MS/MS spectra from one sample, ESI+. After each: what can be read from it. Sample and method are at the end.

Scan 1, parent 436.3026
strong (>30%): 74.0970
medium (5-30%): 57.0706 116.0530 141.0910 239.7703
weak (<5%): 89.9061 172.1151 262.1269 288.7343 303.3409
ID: Fragments with one fitting formula: 141.0910 C8H13O2+, 74.0970 C4H12N+. It comes off at 527 s.

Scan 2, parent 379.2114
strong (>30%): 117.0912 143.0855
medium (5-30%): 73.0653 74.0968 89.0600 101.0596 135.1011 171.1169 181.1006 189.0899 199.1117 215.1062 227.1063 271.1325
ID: Best ion formula, uncertain: C21H31O6+. Confidence 0.90. It comes off at 528 s.
Peaks:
  215.1062: C14H15O2+
  199.1117: C14H15O+
  171.1169: C13H15+
  143.0855: C11H11+
  135.1011: C6H15O3+
  117.0912: C6H13O2+
  101.0596: C5H9O2+
  73.0653: C4H9O+

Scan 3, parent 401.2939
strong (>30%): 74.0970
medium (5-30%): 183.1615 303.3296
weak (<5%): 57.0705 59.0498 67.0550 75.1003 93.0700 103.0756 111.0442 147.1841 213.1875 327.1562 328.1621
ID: Fragments with one fitting formula: 74.0970 C4H12N+. Ranked ion formulas (unconfirmed): C28H37N2+, score 0.09. It comes off at 529 s.

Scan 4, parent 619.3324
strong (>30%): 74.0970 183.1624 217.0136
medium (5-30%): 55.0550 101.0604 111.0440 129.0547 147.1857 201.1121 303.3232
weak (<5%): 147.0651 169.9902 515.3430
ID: Fragments with one fitting formula: 129.0547 C6H9O3+, 111.0440 C6H7O2+, 101.0604 C5H9O2+, 74.0970 C4H12N+. It comes off at 530 s.

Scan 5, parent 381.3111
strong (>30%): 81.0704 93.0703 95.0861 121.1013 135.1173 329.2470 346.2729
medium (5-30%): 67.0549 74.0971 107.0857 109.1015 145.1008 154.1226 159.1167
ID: Best ion formula, uncertain: C22H41N2O3+. This spectrum alone may not be enough to confirm it. Confidence 0.68. It comes off at 530 s.
Peaks:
  159.1167: C12H15+
  154.1226: C9H16NO+
  145.1008: C11H13+
  135.1173: C10H15+
  121.1013: C9H13+
  109.1015: C8H13+
  107.0857: C8H11+
  95.0861: C7H11+
  93.0703: C7H9+
  81.0704: C6H9+
  74.0971: C4H12N+
  67.0549: C5H7+

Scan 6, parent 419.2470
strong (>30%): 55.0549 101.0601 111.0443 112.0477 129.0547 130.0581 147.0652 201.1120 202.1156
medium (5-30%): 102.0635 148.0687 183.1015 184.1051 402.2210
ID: Probably not a sample metabolite as such: magnesium adduct ion, MgC17H37N3O7+. Confidence 0.51. It comes off at 543 s.

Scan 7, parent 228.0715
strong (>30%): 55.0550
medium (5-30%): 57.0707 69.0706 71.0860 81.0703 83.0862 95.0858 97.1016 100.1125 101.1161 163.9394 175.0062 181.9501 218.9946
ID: Fragments with one fitting formula: 83.0862 C6H11+. It comes off at 544 s.

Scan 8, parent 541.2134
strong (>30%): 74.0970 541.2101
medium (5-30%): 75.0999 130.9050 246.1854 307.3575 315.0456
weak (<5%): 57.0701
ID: Fragments with one fitting formula: 74.0970 C4H12N+, 57.0701 C4H9+. It comes off at 545 s.

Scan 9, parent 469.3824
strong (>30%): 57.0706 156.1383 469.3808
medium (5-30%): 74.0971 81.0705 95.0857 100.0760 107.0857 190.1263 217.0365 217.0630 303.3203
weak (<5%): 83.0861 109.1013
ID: Fragments with one fitting formula: 156.1383 C9H18NO+, 107.0857 C8H11+, 100.0760 C5H10NO+, 95.0857 C7H11+, 81.0705 C6H9+, 74.0971 C4H12N+. It comes off at 546 s.

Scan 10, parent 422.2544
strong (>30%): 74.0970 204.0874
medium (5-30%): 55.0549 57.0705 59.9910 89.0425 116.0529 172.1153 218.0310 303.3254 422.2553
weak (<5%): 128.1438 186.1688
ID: Fragments with one fitting formula: 74.0970 C4H12N+. Ranked ion formulas (unconfirmed): C23H36NO6+, score 0.17. It comes off at 548 s.

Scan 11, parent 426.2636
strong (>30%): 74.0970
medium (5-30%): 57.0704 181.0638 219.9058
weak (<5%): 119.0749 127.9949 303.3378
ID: Best ion formula, uncertain: C26H36NO4+. Confidence 0.83. It comes off at 549 s.
Peaks:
  74.0970: C4H12N+
  57.0704: C4H9+

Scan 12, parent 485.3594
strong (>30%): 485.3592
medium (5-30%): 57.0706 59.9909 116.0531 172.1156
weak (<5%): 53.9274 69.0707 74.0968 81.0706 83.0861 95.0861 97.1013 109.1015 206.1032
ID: Fragments with one fitting formula: 109.1015 C8H13+, 97.1013 C7H13+, 95.0861 C7H11+, 83.0861 C6H11+, 74.0968 C4H12N+. It comes off at 552 s.

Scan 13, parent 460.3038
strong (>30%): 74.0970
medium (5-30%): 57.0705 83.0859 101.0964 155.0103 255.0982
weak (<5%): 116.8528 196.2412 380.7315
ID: Fragments with one fitting formula: 101.0964 C6H13O+, 83.0859 C6H11+, 74.0970 C4H12N+. It comes off at 554 s.

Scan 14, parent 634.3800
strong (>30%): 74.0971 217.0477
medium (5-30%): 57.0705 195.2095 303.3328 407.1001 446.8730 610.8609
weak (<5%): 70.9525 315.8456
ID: Fragments with one fitting formula: 74.0971 C4H12N+, 57.0705 C4H9+. It comes off at 560 s.

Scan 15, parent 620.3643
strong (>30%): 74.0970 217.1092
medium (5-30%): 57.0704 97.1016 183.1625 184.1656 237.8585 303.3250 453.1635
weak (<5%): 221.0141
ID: Fragments with one fitting formula: 97.1016 C7H13+, 74.0970 C4H12N+, 57.0704 C4H9+. It comes off at 561 s.

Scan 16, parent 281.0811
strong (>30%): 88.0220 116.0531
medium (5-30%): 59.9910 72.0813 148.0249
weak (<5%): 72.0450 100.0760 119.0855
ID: Likely S-(diethylcarbamothioylsulfanyl) N,N-diethylcarbamothioate, CCN(CC)C(=O)SSC(=S)N(CC)CC (C10H20N2OS3, [M+H]+). Confidence 0.73. It comes off at 565 s.
Structure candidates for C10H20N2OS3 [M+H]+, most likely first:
  S-(diethylcarbamothioylsulfanyl) N,N-diethylcarbamothioate, CCN(CC)C(=O)SSC(=S)N(CC)CC 0.73
  not listed 0.27
Peaks:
  148.0249: C5H10NS2+ from *SC(=S)N(CC)CC
  116.0531: C5H10NS+ from *C(=S)N(CC)CC
  100.0760: C5H10NO+ from *C(=O)N(CC)CC
  88.0220: C3H6NS+
  72.0813: C4H10N+ from *N(CC)CC
  59.9910: CH2NS+

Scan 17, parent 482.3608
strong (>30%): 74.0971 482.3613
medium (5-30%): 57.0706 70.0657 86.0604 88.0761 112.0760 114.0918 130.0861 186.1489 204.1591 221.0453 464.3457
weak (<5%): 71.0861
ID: Fragments with one fitting formula: 114.0918 C6H12NO+, 112.0760 C6H10NO+, 88.0761 C4H10NO+, 86.0604 C4H8NO+, 71.0861 C5H11+, 70.0657 C4H8N+. Possible markers: 70.0657 (proline immonium). It comes off at 568 s.

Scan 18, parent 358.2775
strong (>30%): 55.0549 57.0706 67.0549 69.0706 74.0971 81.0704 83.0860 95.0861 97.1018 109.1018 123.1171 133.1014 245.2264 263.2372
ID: Fragments with one fitting formula: 133.1014 C10H13+, 123.1171 C9H15+, 109.1018 C8H13+, 97.1018 C7H13+, 95.0861 C7H11+, 83.0860 C6H11+, 81.0704 C6H9+, 74.0971 C4H12N+. It comes off at 568 s.

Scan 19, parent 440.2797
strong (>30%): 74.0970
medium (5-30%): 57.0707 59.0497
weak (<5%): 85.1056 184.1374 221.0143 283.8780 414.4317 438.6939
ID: Best ion formula, uncertain: C27H38NO4+. Confidence 0.64. It comes off at 571 s.
Peaks:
  74.0970: C4H12N+
  59.0497: C3H7O+
  57.0707: C4H9+

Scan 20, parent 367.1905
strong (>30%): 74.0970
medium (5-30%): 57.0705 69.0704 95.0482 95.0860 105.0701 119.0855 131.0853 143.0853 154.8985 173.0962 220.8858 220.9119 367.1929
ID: Fragments with one fitting formula: 173.0962 C12H13O+, 119.0855 C9H11+, 105.0701 C8H9+, 95.0860 C7H11+, 74.0970 C4H12N+, 69.0704 C5H9+, 57.0705 C4H9+. It comes off at 572 s.

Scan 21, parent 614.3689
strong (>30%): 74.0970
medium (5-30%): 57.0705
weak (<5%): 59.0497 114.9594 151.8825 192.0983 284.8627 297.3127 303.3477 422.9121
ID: Fragments with one fitting formula: 74.0970 C4H12N+, 57.0705 C4H9+. Ranked ion formulas (unconfirmed): C35H52NO8+, score 0.42. It comes off at 579 s.

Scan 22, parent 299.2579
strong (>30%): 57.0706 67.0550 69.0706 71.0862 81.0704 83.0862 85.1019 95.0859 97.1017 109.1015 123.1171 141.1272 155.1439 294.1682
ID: C18H35O3+; most likely C18H34O3 as [M+H]+. No structure assigned. Likely class: Fatty Acyls. Confidence 0.82. It comes off at 580 s.
Structure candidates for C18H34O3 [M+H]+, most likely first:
  9-Oxooctadecanoic acid, CCCCCCCCCC(=O)CCCCCCCC(=O)O 0.46
  10-Oxooctadecanoic acid, CCCCCCCCC(=O)CCCCCCCCC(=O)O 0.05
  FA 18:1+1O, CCCCCCCCC1OC1CCCCCCCC(=O)O 0.04
  not listed 0.45
Peaks:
  155.1439: C10H19O+
  141.1272: C9H17O+
  123.1171: C9H15+
  109.1015: C8H13+
  97.1017: C7H13+
  95.0859: C7H11+
  85.1019: C6H13+
  83.0862: C6H11+
  81.0704: C6H9+
  71.0862: C5H11+
  69.0706: C5H9+
  67.0550: C5H7+
  57.0706: C4H9+

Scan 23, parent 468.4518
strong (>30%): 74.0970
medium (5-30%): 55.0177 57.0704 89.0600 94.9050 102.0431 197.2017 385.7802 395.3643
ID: Ranked ion formulas (unconfirmed): C28H58N3O2+, score 0.62. The first would be C28H57N3O2 as [M+H]+. If C28H58N3O2+: fragment formulas: 395.3643 C24H47N2O2+, 197.2017 C12H25N2+, 74.0970 C4H12N+, 57.0704 C4H9+, 55.0177 C3H3O+. It comes off at 582 s.

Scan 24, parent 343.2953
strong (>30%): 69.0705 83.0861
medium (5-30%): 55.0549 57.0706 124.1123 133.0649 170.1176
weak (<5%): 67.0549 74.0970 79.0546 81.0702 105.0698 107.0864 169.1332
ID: Best ion formula, uncertain: C19H39N2O3+. Confidence 0.75. It comes off at 582 s.
Peaks:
  170.1176: C9H16NO2+
  133.0649: C9H9O+
  124.1123: C8H14N+
  83.0861: C6H11+
  69.0705: C5H9+
  57.0706: C4H9+
  55.0549: C4H7+

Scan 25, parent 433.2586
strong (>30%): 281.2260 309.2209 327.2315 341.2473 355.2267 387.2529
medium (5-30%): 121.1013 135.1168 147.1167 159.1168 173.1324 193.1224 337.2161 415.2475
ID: C25H37O6+; most likely C25H36O6 as [M+H]+. No structure assigned. Confidence 0.80. It comes off at 590 s.
Peaks:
  387.2529: C24H35O4+ (loss of CH2O2)
  355.2267: C23H31O3+ (loss of C2H6O3)
  337.2161: C23H29O2+ (loss of C2H8O4)
  193.1224: C12H17O2+
  173.1324: C13H17+
  159.1168: C12H15+
  147.1167: C11H15+
  135.1168: C10H15+
  121.1013: C9H13+

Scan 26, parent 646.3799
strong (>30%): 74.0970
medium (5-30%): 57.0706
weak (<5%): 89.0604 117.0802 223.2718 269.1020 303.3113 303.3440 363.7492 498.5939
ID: Best ion formula, uncertain: C32H56NO12+. Another ion of the same compound would help confirm this. Confidence 0.56. It comes off at 592 s.
Peaks:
  74.0970: C4H12N+
  57.0706: C4H9+

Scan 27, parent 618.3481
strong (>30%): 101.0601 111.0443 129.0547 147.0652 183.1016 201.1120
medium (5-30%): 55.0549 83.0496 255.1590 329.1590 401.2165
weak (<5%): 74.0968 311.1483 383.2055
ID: Likely (AA-BD)3 cyclic, O=C1CCCCC(=O)OCCCCOC(=O)CCCCC(=O)OCCCCOC(=O)CCCCC(=O)OCCCCO1 (C30H48O12, [M+NH4]+). Likely class: Carboxylic acids and derivatives. Confidence 0.80. It comes off at 597 s.
Structure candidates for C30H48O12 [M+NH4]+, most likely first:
  (AA-BD)3 cyclic, O=C1CCCCC(=O)OCCCCOC(=O)CCCCC(=O)OCCCCOC(=O)CCCCC(=O)OCCCCO1 0.80
  not listed 0.20
Peaks:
  255.1590: C14H23O4+
  201.1120: C10H17O4+
  183.1016: C10H15O3+
  147.0652: C6H11O4+
  129.0547: C6H9O3+
  111.0443: C6H7O2+
  101.0601: C5H9O2+
  83.0496: C5H7O+
  55.0549: C4H7+

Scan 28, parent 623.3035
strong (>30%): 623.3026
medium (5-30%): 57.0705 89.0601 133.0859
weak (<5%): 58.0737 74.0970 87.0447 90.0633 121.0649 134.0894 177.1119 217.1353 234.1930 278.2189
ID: Best ion formula, uncertain: C30H48NaO12+. Confidence 0.57. It comes off at 598 s.
Peaks:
  623.3026: C30H48NaO12+ (precursor)
  177.1119: C8H17O4+
  133.0859: C6H13O3+
  121.0649: C8H9O+
  89.0601: C4H9O2+
  87.0447: C4H7O2+
  57.0705: C4H9+

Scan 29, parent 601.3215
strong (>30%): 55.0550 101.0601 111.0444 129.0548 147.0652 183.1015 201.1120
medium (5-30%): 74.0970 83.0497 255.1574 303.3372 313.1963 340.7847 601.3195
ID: Likely (AA-BD)3 cyclic, O=C1CCCCC(=O)OCCCCOC(=O)CCCCC(=O)OCCCCOC(=O)CCCCC(=O)OCCCCO1 (C30H48O12, [M+H]+). Confidence 0.79. It comes off at 598 s.
Structure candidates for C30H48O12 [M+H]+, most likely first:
  (AA-BD)3 cyclic, O=C1CCCCC(=O)OCCCCOC(=O)CCCCC(=O)OCCCCOC(=O)CCCCC(=O)OCCCCO1 0.79
  not listed 0.21
Peaks:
  601.3195: C30H49O12+ (precursor)
  313.1963: C24H25+
  201.1120: C10H17O4+
  183.1015: C10H15O3+
  147.0652: C6H11O4+
  129.0548: C6H9O3+
  111.0444: C6H7O2+
  101.0601: C5H9O2+
  83.0497: C5H7O+
  55.0550: C4H7+

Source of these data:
Source given for the study: environmental samples
Mass spectrometer: Q Exactive
Preparation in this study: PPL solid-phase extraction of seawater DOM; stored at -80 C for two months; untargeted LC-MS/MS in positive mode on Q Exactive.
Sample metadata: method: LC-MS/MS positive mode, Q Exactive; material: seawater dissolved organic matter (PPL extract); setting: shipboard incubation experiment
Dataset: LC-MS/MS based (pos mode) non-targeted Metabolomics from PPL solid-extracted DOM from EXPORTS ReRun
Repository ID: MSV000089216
